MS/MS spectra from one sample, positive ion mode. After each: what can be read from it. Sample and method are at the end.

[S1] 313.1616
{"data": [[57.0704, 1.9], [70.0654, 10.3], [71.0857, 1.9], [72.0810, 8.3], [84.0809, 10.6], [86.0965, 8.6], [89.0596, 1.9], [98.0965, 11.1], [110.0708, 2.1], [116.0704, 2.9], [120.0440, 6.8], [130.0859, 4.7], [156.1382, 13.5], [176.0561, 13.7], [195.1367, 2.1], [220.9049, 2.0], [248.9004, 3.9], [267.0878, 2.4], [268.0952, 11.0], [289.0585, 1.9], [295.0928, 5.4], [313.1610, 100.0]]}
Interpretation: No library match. No formula scored well. Small ions: 156.1382 C9H18NO+, 116.0704 C5H10NO2+, 110.0708 C5H8N3+, 98.0965 C6H12N+, 86.0965 C5H12N+, 84.0809 C5H10N+, 72.0810 C4H10N+, 70.0654 C4H8N+. tR 115 s.

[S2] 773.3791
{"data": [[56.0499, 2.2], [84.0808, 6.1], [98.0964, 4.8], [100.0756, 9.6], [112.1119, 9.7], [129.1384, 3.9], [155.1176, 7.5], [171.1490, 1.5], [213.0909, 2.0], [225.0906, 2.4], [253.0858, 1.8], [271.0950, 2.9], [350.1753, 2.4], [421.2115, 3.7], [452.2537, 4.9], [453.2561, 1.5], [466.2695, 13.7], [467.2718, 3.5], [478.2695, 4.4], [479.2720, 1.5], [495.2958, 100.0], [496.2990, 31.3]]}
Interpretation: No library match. No formula scored well. Small ions: 112.1119 C7H14N+, 84.0808 C5H10N+. tR 121 s.

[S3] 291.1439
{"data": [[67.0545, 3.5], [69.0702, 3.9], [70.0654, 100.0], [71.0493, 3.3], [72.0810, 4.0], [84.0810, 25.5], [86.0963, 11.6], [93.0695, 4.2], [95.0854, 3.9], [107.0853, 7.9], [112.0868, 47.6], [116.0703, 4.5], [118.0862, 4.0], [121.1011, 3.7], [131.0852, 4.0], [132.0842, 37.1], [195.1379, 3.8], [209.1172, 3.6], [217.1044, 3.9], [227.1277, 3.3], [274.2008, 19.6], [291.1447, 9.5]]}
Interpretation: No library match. No formula scored well. Small ions: 107.0853 C8H11+, 86.0963 C5H12N+, 84.0810 C5H10N+, 70.0654 C4H8N+. tR 116 s.

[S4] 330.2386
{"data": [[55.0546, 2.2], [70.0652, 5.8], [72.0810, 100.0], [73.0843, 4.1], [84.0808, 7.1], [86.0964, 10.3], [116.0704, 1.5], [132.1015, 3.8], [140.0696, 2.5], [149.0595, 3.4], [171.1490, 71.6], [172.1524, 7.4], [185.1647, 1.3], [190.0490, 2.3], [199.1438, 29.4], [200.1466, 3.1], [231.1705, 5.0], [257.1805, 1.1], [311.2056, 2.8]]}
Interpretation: Likely formula C16H31N3O4 ([M+H]+, ion C16H32N3O4+). tR 127 s.
Candidates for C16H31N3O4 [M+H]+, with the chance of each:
  29% Val-Val-Leu, CC(C)CC(NC(=O)C(NC(=O)C(N)C(C)C)C(C)C)C(=O)O
  18% Val-Val-Ile, CCC(C)C(NC(=O)C(NC(=O)C(N)C(C)C)C(C)C)C(=O)O
  53% not listed

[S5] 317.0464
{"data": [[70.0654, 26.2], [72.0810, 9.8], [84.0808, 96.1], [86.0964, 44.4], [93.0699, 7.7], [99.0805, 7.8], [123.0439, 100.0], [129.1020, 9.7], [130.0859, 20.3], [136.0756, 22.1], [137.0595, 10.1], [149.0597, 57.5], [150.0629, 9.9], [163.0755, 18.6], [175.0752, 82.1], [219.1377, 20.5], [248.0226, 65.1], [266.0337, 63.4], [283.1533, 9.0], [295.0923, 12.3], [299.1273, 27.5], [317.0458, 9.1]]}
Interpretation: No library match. No formula scored well. Small ions: 99.0805 C6H11O+, 93.0699 C7H9+, 86.0964 C5H12N+, 84.0808 C5H10N+, 72.0810 C4H10N+, 70.0654 C4H8N+. tR 122 s.

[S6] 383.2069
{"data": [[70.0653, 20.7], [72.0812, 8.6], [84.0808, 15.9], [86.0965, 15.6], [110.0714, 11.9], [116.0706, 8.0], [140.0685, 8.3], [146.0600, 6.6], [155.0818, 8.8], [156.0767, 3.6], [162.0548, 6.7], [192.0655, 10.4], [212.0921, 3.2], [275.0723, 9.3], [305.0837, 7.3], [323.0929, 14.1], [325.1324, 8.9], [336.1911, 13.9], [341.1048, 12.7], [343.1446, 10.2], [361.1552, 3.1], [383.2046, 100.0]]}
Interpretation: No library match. No formula scored well. Small ions: 116.0706 C5H10NO2+, 86.0965 C5H12N+, 84.0808 C5H10N+, 72.0812 C4H10N+, 70.0653 C4H8N+. tR 117 s.

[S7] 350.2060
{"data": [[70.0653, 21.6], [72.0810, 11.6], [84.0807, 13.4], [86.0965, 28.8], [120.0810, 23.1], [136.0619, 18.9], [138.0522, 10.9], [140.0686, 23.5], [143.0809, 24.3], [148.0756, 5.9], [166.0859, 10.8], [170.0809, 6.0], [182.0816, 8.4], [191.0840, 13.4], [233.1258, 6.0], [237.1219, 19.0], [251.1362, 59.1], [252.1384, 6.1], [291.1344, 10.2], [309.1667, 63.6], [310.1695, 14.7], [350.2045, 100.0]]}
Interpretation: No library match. No formula scored well. Small ions: 143.0809 C6H11N2O2+, 120.0810 C8H10N+, 86.0965 C5H12N+, 84.0807 C5H10N+, 72.0810 C4H10N+, 70.0653 C4H8N+. tR 118 s.

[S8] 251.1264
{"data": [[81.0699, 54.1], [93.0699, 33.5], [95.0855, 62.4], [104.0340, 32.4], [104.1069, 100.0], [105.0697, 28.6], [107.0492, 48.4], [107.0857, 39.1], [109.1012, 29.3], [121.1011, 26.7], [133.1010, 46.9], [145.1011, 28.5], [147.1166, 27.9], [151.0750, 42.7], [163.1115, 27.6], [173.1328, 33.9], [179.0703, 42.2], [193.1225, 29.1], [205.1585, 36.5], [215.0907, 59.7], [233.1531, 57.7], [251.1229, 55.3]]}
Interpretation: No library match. No formula scored well. Mass differences fit C6H10O4 to 105.0697. Small ions: 173.1328 C13H17+, 133.1010 C10H13+, 107.0857 C8H11+, 107.0492 C7H7O+, 104.1069 C5H14NO+, 95.0855 C7H11+, 93.0699 C7H9+, 81.0699 C6H9+. tR 117 s.

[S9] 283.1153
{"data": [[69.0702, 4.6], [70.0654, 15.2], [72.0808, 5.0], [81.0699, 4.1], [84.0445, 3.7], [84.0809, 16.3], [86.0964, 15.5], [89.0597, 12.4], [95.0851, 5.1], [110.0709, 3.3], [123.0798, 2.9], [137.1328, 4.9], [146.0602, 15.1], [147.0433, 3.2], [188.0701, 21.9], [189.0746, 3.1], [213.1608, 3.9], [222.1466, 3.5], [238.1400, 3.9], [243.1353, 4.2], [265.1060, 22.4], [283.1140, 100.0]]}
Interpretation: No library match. No formula scored well. Mass differences fit H2O to 265.1060. Small ions: 95.0851 C7H11+, 89.0597 C4H9O2+, 86.0964 C5H12N+, 84.0809 C5H10N+, 81.0699 C6H9+, 72.0808 C4H10N+, 70.0654 C4H8N+, 69.0702 C5H9+. tR 117 s.

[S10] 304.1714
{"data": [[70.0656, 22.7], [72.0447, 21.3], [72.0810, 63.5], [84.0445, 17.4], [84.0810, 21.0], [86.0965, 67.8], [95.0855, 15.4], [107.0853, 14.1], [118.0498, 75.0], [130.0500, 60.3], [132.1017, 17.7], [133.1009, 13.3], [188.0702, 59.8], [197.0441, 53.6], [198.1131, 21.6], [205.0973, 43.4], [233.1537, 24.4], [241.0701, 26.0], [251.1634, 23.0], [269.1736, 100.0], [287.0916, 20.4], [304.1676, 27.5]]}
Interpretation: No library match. No formula scored well. Small ions: 107.0853 C8H11+, 95.0855 C7H11+, 86.0965 C5H12N+, 84.0810 C5H10N+, 84.0445 C4H6NO+, 72.0810 C4H10N+, 72.0447 C3H6NO+, 70.0656 C4H8N+. tR 118 s.

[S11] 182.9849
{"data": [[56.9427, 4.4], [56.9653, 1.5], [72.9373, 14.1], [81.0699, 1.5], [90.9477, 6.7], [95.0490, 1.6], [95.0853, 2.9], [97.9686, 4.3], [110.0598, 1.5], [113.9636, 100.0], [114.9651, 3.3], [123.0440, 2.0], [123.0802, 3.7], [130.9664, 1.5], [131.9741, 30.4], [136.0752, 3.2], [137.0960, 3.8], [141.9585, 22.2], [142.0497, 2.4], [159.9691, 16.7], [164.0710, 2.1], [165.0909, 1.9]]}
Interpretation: Likely inorganic or metal-containing ion. tR 116 s.

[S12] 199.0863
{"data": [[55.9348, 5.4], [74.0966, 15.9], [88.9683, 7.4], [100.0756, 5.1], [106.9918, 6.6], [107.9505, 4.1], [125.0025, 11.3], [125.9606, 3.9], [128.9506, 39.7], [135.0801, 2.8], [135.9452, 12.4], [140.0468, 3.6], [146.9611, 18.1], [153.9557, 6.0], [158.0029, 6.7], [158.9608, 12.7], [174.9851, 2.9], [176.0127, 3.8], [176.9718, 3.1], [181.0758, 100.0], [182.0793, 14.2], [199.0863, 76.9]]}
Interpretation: Likely formula C12H10N2O ([M+H]+, ion C12H11N2O+). tR 119 s.

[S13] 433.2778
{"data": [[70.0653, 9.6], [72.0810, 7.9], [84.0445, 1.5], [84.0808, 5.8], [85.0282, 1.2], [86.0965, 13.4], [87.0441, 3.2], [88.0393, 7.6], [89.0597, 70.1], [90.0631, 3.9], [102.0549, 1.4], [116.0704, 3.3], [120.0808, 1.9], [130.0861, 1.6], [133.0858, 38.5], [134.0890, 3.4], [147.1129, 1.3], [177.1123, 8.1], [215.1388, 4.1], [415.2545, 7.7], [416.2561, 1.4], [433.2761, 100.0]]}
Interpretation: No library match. No formula scored well. Small ions: 89.0597 C4H9O2+, 88.0393 C3H6NO2+, 86.0965 C5H12N+, 84.0808 C5H10N+, 72.0810 C4H10N+, 70.0653 C4H8N+. tR 129 s.

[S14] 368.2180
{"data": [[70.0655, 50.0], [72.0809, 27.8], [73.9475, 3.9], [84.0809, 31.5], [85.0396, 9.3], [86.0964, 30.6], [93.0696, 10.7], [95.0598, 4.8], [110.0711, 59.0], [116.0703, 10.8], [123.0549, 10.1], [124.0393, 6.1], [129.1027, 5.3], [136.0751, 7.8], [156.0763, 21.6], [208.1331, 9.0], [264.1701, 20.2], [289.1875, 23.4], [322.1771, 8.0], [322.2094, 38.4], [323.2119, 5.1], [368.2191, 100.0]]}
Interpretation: Tentative composition C18H30N3O5+. This ion alone may not settle the call. tR 117 s.

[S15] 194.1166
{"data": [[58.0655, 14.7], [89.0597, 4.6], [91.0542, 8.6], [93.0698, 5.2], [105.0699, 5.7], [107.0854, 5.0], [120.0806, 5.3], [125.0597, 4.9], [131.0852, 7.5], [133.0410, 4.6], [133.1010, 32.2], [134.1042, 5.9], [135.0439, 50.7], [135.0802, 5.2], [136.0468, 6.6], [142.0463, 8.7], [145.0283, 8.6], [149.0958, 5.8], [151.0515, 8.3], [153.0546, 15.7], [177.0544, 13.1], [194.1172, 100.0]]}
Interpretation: Assigned ions: 135.0439 C8H7O2+, 133.1010 C10H13+, 58.0655 C3H8N+. Tentative composition C11H16NO2+. tR 129 s.
Candidates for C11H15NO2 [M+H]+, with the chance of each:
  15% 1,3-Benzodioxolylbutanamine, CCC(N)Cc1ccc2c(c1)OCO2
  85% not listed

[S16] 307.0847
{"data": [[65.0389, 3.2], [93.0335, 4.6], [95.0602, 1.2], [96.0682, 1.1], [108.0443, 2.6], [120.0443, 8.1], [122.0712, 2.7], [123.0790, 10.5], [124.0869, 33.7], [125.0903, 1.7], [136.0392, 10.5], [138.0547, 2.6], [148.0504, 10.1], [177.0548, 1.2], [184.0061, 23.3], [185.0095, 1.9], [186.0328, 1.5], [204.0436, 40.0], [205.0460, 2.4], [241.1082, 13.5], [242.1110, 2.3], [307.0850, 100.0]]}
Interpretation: [M+H]+ of C13H14N4O3S, probably Cc1cc(C)nc(NS(=O)(=O)c2ccc(NC=O)cc2)n1. Likely class: Benzene and substituted derivatives. tR 120 s.
Candidates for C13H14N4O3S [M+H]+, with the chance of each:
  73% Cc1cc(C)nc(NS(=O)(=O)c2ccc(NC=O)cc2)n1
  27% not listed

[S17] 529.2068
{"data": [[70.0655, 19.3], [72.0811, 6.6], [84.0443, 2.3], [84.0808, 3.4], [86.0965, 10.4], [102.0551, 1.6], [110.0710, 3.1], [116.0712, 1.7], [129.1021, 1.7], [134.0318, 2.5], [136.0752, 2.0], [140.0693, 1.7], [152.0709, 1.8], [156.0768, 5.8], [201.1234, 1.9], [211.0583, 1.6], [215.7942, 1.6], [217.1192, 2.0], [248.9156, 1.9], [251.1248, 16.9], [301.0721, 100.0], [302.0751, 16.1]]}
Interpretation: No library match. No formula scored well. Small ions: 86.0965 C5H12N+, 72.0811 C4H10N+, 70.0655 C4H8N+. tR 125 s.

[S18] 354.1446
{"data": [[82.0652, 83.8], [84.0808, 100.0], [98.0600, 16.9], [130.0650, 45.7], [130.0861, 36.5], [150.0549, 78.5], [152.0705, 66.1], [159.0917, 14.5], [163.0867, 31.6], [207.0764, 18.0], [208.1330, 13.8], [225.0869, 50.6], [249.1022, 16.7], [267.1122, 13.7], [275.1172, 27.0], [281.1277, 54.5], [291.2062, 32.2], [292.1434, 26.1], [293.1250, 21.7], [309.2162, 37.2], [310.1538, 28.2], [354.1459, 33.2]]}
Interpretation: Tentatively Cc1ncc(CO)c(C2NC(C(=O)O)Cc3c2[nH]c2ccccc32)c1O (C19H19N3O4, [M+H]+). tR 126 s.
Candidates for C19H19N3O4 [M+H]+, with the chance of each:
  52% Cc1ncc(CO)c(C2NC(C(=O)O)Cc3c2[nH]c2ccccc32)c1O
  48% not listed

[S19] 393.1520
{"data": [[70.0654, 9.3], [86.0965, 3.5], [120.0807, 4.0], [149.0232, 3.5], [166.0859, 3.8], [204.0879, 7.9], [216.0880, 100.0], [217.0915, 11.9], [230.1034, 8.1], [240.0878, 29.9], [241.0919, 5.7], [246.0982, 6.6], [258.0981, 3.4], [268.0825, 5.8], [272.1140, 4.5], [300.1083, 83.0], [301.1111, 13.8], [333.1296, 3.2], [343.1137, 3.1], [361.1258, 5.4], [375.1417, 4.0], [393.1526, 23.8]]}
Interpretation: Tentatively COC(=O)NC(C(=O)OC)C(O)Cc1c(C)nc2n(C)c3nc[nH]c3c(=O)n12 (C16H20N6O6, [M+H]+). Likely class: Carboxylic acids and derivatives. tR 120 s.
Candidates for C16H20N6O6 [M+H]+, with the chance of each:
  66% COC(=O)NC(C(=O)OC)C(O)Cc1c(C)nc2n(C)c3nc[nH]c3c(=O)n12
  3% COC(=O)NC(CC(O)c1c(C)nc2n(C)c3nc[nH]c3c(=O)n12)C(=O)OC (in silico)
  31% not listed

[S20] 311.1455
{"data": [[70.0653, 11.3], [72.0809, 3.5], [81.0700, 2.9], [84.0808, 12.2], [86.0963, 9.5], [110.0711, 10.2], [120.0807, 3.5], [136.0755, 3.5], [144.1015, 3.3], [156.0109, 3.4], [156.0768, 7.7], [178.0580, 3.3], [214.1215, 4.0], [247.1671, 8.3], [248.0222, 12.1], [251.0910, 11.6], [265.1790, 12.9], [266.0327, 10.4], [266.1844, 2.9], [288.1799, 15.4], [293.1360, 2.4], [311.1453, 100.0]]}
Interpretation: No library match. No formula scored well. Mass differences fit H2O to 293.1360. Small ions: 110.0711 C5H8N3+, 86.0963 C5H12N+, 84.0808 C5H10N+, 81.0700 C6H9+, 72.0809 C4H10N+, 70.0653 C4H8N+. tR 126 s.

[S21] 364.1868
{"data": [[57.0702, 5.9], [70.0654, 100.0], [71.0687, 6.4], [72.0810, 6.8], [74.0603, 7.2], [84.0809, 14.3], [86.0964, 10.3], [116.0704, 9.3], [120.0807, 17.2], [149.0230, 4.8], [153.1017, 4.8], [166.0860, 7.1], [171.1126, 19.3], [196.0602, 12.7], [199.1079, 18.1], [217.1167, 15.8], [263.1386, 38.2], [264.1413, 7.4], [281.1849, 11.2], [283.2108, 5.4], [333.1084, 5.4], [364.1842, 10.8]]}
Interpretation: [M+H]+ of C18H25N3O5; probably Thr-Pro-Phe, CC(O)C(N)C(=O)N1CCCC1C(=O)NC(Cc1ccccc1)C(=O)O or a near isomer. Likely class: Polypeptides. tR 117 s.
Candidates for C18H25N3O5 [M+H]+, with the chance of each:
  72% Thr-Pro-Phe, CC(O)C(N)C(=O)N1CCCC1C(=O)NC(Cc1ccccc1)C(=O)O
  28% not listed

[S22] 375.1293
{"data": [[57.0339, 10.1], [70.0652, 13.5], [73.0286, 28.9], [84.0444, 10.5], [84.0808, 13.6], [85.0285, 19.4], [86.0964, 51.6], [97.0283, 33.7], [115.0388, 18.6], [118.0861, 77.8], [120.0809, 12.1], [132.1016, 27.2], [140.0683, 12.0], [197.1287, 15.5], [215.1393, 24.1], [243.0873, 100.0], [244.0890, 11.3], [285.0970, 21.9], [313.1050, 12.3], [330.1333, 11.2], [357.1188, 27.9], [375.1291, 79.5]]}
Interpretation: Tentative composition C17H19N4O6+. tR 129 s.
Candidates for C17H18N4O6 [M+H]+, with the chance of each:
  41% Vitamin B2 aldehyde, Cc1cc2nc3c(=O)[nH]c(=O)nc-3n(CC(O)C(O)C(O)C=O)c2cc1C
  11% Cc1cc2nc3c(=O)[nH]c(=O)nc-3n(CC3OC(O)C(O)C3O)c2cc1C
  6% Cc1cc2nc3c(=O)[nH]c(=O)nc-3n(C3OCC(O)C(O)C3O)c2cc1C
  42% not listed

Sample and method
Source: Mus musculus
Instrument: Q Exactive
Strain: C57BL/6N
Material: feces
Method: C18 UHPLC, Q Exactive, positive mode
Dataset: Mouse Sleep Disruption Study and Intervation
Tags: Sleep Disruption
Repository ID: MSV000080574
